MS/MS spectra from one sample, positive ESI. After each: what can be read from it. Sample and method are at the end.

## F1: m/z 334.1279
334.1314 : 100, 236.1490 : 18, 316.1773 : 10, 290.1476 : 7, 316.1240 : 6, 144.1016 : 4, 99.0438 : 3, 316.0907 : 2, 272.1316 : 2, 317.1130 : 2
Small ions: 144.1016 C7H14NO2+, 99.0438 C5H7O2+. Retention 79 s.

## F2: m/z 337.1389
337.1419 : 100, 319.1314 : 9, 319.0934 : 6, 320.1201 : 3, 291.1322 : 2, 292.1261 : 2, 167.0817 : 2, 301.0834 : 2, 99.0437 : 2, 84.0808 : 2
Mass differences fit CH2O2 to 291.1322. Small ions: 167.0817 C8H11N2O2+, 99.0437 C5H7O2+, 84.0808 C5H10N+. Often a marker: 84.0808 (lysine or pipecolate immonium); isomers are possible. Retention 72 s.

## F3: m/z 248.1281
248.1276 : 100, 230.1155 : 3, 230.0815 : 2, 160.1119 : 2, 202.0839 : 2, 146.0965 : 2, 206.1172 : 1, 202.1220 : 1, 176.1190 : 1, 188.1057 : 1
Best ion formula, uncertain: C14H18NO3+. Retention 71 s.

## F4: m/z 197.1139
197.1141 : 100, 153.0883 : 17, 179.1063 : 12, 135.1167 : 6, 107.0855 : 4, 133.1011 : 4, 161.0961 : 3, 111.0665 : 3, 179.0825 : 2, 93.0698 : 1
Best ion formula, uncertain: C7H13N6O+. A better scan would help confirm this. Retention 67 s.

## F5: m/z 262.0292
130.0410 : 100 C4H5FN3O+ loss of C4H4O3S
[M+H]+ of C8H8FN3O4S; best candidate, uncertain: Emtricitabine carboxylic acid, Nc1nc(=O)n(C2CSC(C(=O)O)O2)cc1F. (p = 0.57). Retention 69 s.
Chance of each structure for C8H8FN3O4S [M+H]+: Emtricitabine carboxylic acid, Nc1nc(=O)n(C2CSC(C(=O)O)O2)cc1F, p=0.57; none of these, p=0.43

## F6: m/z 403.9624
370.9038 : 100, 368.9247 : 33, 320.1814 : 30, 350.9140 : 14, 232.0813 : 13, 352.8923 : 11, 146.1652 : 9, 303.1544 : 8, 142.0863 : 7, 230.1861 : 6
Reads as inorganic or metal-containing ion. A better scan would help confirm this. (p = 0.78). Retention 56 s.

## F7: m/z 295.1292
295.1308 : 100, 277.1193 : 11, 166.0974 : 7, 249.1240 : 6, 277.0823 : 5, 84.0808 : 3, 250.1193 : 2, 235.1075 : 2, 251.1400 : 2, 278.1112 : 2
Mass differences fit H2O to 277.1193, CO2 to 251.1400, CH2O2 to 249.1240, C2H4O2 to 235.1075. Small ions: 166.0974 C8H12N3O+, 84.0808 C5H10N+. Often a marker: 84.0808 (lysine or pipecolate immonium); isomers are possible. Retention 70 s.

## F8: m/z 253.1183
253.1189 : 100 precursor, 120.0807 : 20 C8H10N+ loss of C4H7NO4, 235.1082 : 10 C12H15N2O3+ loss of H2O, 207.1141 : 7, 159.0917 : 5 C10H11N2+ loss of C2H6O4, 136.0757 : 4 C8H10NO+ loss of C4H7NO3, 148.1118 : 3 C10H14N+ loss of C2H3NO4, 221.0867 : 3, 207.0762 : 3 C10H11N2O3+ loss of C2H6O, 177.1024 : 3 C10H13N2O+ loss of C2H4O3
Likely formula C12H16N2O4 ([M+H]+, ion C12H17N2O4+). (p = 0.79). Retention 74 s.

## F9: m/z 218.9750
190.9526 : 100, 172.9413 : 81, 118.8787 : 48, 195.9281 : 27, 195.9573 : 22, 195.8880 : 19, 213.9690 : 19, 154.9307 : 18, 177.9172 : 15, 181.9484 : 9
Reads as inorganic or metal-containing ion. (p = 0.80). Retention 44 s.

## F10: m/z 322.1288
155.0699 : 100 C8H11O3+ loss of C8H9NO3, 225.1119 : 89 C12H17O4+ loss of C4H3NO2, 305.1151 : 84, 85.0285 : 75 C4H5O2+, 193.0842 : 71, 95.0491 : 67 C6H7O+, 147.0803 : 64 C10H11O+ loss of C6H9NO5, 175.0753 : 63 C11H11O2+ loss of C5H9NO4, 173.0807 : 58 C8H13O4+ loss of C8H7NO2, 111.0440 : 55 C6H7O2+
Best ion formula, uncertain: C16H20NO6+. This spectrum alone may not be enough to confirm it. (p = 0.61). Retention 90 s.

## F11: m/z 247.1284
86.0965 : 100 C5H12N+ loss of C5H7NO5, 183.1126 : 16 C9H15N2O2+ loss of CH2O2 + H2O, 229.1185 : 8 C10H17N2O4+ loss of H2O, 84.0444 : 7 C4H6NO+ loss of C6H13NO4, 118.0862 : 6 C5H12NO2+ loss of C5H7NO3
Likely formula C10H18N2O5 ([M+H]+, ion C10H19N2O5+). Class: Carboxylic acids and derivatives. (p = 0.97). Retention 59 s.
Chance of each structure for C10H18N2O5 [M+H]+: Leu-Asp, CC(C)CC(N)C(=O)NC(CC(=O)O)C(=O)O, p=0.06; Ile-Asp, CCC(C)C(N)C(=O)NC(CC(=O)O)C(=O)O, p=0.05; none of these, p=0.89

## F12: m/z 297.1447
297.1456 : 100 precursor, 122.0712 : 50 C6H8N3+ loss of C9H9N3O, 269.1065 : 18, 165.1024 : 9 C9H13N2O+ loss of C6H4N4, 279.0972 : 8, 279.1324 : 7, 188.1187 : 5 C11H14N3+ loss of C4H3N3O, 205.1446 : 5, 81.0447 : 4 C4H5N2+, 84.0808 : 3 C5H10N+
Best ion formula, uncertain: C15H17N6O+. (p = 0.74). Retention 66 s.

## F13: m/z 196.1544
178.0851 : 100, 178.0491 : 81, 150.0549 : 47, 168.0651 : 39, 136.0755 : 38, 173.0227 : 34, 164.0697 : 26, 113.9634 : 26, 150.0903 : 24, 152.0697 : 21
Best ion formula, uncertain: C8H22NO4+. A better scan would help confirm this. Retention 61 s.

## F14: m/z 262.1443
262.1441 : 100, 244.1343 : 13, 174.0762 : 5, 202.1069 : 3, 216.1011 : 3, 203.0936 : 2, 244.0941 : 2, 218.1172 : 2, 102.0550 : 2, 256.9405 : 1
Mass differences fit H2O to 244.1343, C2H6O to 216.1011. Small ions: 102.0550 C4H8NO2+. Retention 44 s.

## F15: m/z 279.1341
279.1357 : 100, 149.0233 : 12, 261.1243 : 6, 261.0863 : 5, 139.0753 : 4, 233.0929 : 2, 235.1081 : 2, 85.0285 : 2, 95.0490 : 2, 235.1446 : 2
Mass differences fit H2O to 261.1243, CO2 to 235.1446, C2H6O to 233.0929. Small ions: 95.0490 C6H7O+, 85.0285 C4H5O2+. Retention 71 s.

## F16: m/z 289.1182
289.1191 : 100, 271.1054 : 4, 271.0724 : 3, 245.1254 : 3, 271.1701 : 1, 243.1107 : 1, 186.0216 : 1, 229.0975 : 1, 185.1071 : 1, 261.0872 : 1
Likely formula C15H16N2O4 ([M+H]+, ion C15H17N2O4+). Retention 85 s.

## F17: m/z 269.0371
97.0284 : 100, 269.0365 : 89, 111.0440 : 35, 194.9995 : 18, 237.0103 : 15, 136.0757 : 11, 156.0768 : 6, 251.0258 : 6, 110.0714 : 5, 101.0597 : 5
Tentative formulas, best first: C16H10ClO2+ (score 0.10, explains 61%). Mass differences fit CH4O to 237.0103. Retention 53 s.

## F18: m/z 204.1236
85.0285 : 100 C4H5O2+ loss of C5H13NO2, 138.0548 : 58 C7H8NO2+ loss of C2H10O2, 204.1230 : 54 precursor, 126.0549 : 30 C6H8NO2+ loss of C3H10O2, 144.0655 : 24 C6H10NO3+ loss of C3H8O, 145.0495 : 18 C6H9O4+ loss of C3H9N, 84.0445 : 15 C4H6NO+ loss of C5H12O3, 168.0654 : 12, 113.0597 : 10 C6H9O2+ loss of C3H9NO2, 98.0600 : 9 C5H8NO+ loss of C4H10O3
Tentatively Acetylcarnitine, CC(=O)OC(CC(=O)O)C[N+](C)(C)C or a related isomer (C9H18NO4, [M]+). (p = 0.55). Retention 53 s.
Chance of each structure for C9H18NO4 [M+H]+: Acetylcarnitine, CC(=O)OC(CC(=O)O)C[N+](C)(C)C, p=0.30; none of these, p=0.70

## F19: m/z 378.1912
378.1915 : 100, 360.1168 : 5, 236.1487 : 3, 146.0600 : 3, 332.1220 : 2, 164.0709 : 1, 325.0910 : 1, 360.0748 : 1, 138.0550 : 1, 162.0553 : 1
Best ion formula, uncertain: C20H28NO6+. A better scan would help confirm this. Retention 89 s.

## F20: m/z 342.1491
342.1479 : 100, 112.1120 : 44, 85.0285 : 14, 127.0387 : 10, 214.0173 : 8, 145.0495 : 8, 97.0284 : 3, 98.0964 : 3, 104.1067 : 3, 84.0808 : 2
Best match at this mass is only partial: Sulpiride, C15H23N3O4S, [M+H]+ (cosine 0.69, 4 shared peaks). Small ions: 145.0495 C6H9O4+, 127.0387 C6H7O3+, 112.1120 C7H14N+, 104.1067 C5H14NO+, 98.0964 C6H12N+, 97.0284 C5H5O2+, 85.0285 C4H5O2+, 84.0808 C5H10N+. Retention 47 s.

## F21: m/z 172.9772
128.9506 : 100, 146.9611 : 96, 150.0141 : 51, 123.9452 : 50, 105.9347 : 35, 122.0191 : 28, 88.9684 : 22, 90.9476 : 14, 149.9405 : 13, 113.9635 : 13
Reads as inorganic or metal-containing ion. (p = 0.80). Retention 50 s.

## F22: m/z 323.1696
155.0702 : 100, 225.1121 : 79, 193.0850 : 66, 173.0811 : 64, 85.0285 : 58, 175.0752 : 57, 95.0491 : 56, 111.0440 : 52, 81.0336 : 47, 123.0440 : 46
Small ions: 173.0811 C8H13O4+, 123.0440 C7H7O2+, 111.0440 C6H7O2+, 95.0491 C6H7O+, 85.0285 C4H5O2+, 81.0336 C5H5O+. Retention 70 s.

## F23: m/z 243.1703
243.1703 : 100 precursor, 171.1127 : 16 C8H15N2O2+ loss of C4H8O, 180.0642 : 8, 197.0666 : 5, 148.0184 : 4, 130.0076 : 4, 140.1068 : 3 C8H14NO+ loss of C4H9NO2, 225.1257 : 3, 225.1595 : 2 C12H21N2O2+ loss of H2O, 139.0864 : 2 C7H11N2O+ loss of C5H12O2
Ion formula C12H23N2O3+; adduct and structure open. A better scan would help confirm this. (p = 0.93). Retention 73 s.

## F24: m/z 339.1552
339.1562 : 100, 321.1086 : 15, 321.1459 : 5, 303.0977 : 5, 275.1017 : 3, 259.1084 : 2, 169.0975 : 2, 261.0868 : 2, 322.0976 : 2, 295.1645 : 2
Mass differences fit CO2 to 295.1645. Small ions: 169.0975 C8H13N2O2+. Retention 65 s.

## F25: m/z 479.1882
138.0549 : 100 C7H8NO2+, 204.0868 : 37 C8H14NO5+, 168.0656 : 34 C8H10NO3+, 186.0760 : 31 C8H12NO4+, 126.0549 : 28 C6H8NO2+, 144.0654 : 19 C6H10NO3+, 276.1075 : 6 C11H18NO7+, 84.0444 : 5 C4H6NO+, 96.0445 : 5 C5H6NO+, 98.0602 : 5 C5H8NO+
Likely (NAG)(NAM)-None, CC(=O)NC1C(OC2C(CO)OC(O)C(NC(C)=O)C2OC(C)C(=O)O)OC(CO)C(O)C1O or a close isomer (C19H32N2O13, [M+H-H2O]+). Class: Organooxygen compounds. (p = 0.82). Retention 91 s.
Chance of each structure: (NAG)(NAM)-None, CC(=O)NC1C(OC2C(CO)OC(O)C(NC(C)=O)C2OC(C)C(=O)O)OC(CO)C(O)C1O as [M+H-H2O]+, p=0.48; (NAG)(anNAM)-None, CC(=O)NC1C(OC2C3COC(O3)C(NC(C)=O)C2OC(C)C(=O)O)OC(CO)C(O)C1O as [M+H]+, p=0.07; beta-MurNAc-(1->4)-GlcpNAc, CC(=O)NC1C(O)OC(CO)C(OC2OC(CO)C(O)C(OC(C)C(=O)O)C2NC(C)=O)C1O as [M+H-H2O]+, p=0.07; CC(=O)NC1C(OC(=O)C(C)OC2C(O)C(CO)OC(O)C2NC(C)=O)OC(CO)C(O)C1O as [M+H-H2O]+, p=0.03; none of these, p=0.35

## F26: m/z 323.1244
323.1252 : 100 precursor, 155.0699 : 21 C8H11O3+ loss of C7H8N2O3, 225.1122 : 20 C12H17O4+ loss of C3H2N2O2, 305.1141 : 19 C15H17N2O5+ loss of H2O, 193.0842 : 15, 175.0753 : 15 C11H11O2+ loss of C4H8N2O4, 173.0807 : 15 C8H13O4+ loss of C7H6N2O2, 111.0441 : 15 C6H7O2+, 95.0491 : 14 C6H7O+, 85.0284 : 13 C4H5O2+
Ion formula C15H19N2O6+; adduct and structure open. A better scan would help confirm this. (p = 0.92). Retention 98 s.

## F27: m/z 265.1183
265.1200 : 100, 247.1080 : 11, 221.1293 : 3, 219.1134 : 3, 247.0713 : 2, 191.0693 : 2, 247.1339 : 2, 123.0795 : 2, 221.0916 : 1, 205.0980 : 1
Tentative formulas, best first: C13H17N2O4+ (score 0.93, explains 60%). The first would be C13H16N2O4 as [M+H]+. Assuming C13H17N2O4+: main product ions: 247.1080 C13H15N2O3+, 221.1293 C12H17N2O2+, 221.0916 C11H13N2O3+, 219.1134 C12H15N2O2+, 205.0980 C11H13N2O2+, 191.0693 C11H11O3+. Mass differences fit H2O to 247.1080, CO2 to 221.1293, CH2O2 to 219.1134, C2H4O2 to 205.0980. Retention 71 s.

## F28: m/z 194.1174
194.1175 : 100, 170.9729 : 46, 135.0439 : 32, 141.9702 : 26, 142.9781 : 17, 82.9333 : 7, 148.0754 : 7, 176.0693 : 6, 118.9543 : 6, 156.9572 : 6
Ion formula C11H16NO2+; adduct and structure open. A better scan would help confirm this. Retention 76 s.

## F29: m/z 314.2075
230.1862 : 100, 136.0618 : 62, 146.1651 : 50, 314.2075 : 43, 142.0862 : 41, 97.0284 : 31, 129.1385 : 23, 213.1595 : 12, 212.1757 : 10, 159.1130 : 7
Small ions: 159.1130 C7H15N2O2+, 146.1651 C7H20N3+, 142.0862 C7H12NO2+, 136.0618 C5H6N5+, 129.1385 C7H17N2+, 97.0284 C5H5O2+. Often a marker: 136.0618 (protonated adenine); isomers are possible. Retention 59 s.

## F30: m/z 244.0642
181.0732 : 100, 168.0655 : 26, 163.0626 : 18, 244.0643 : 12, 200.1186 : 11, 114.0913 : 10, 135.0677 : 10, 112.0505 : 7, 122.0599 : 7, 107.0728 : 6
Tentative formulas, best first: C10H14NO4S+ (score 0.52, explains 83%). The first would be C10H13NO4S as [M+H]+. Assuming C10H14NO4S+: fragment formulas: 168.0655 C8H10NO3+, 122.0599 C7H8NO+, 114.0913 C6H12NO+. Retention 62 s.

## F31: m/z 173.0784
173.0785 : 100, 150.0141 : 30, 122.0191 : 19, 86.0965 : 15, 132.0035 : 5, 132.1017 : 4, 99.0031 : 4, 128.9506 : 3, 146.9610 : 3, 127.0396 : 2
Not annotated. Retention 60 s.

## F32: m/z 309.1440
309.1459 : 100 precursor, 291.1347 : 8 C15H19N2O4+ loss of H2O, 291.0984 : 6, 273.0851 : 4, 179.0843 : 3, 249.1235 : 3 C13H17N2O3+ loss of C2H4O2, 263.1393 : 3 C14H19N2O3+ loss of CH2O2, 263.1015 : 3 C13H15N2O4+ loss of C2H6O, 247.1451 : 2, 292.1294 : 2
Likely formula C15H20N2O5 ([M+H]+, ion C15H21N2O5+). A better scan would help confirm this. (p = 0.73). Retention 80 s.

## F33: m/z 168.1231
89.0597 : 100 C4H9O2+ (piece *CCOCCO), 151.0965 : 48 C6H15O4+ loss of NH3, 133.0858 : 11, 107.0702 : 6 C4H11O3+ (piece *OCCOCCO), 140.0705 : 6, 126.0549 : 6, 150.0550 : 5
Likely Triethylene glycol, OCCOCCOCCO (C6H14O4, [M+NH4]+). Class: Organooxygen compounds. (p = 0.81). Retention 62 s.
Chance of each structure for C6H14O4 [M+NH4]+: Triethylene glycol, OCCOCCOCCO, p=0.81; none of these, p=0.19

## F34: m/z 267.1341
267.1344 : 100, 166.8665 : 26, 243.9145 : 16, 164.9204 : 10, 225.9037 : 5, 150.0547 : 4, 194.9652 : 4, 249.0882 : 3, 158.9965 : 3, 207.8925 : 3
Best ion formula, uncertain: C13H19N2O4+. This spectrum alone may not be enough to confirm it. Retention 45 s.

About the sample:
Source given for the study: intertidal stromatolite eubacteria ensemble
Instrument: Q Exactive
Method: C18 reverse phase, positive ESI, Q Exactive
Setting: stromatolite barrage pool
Material: pool water (dissolved organic matter)
Site: S3
Dataset: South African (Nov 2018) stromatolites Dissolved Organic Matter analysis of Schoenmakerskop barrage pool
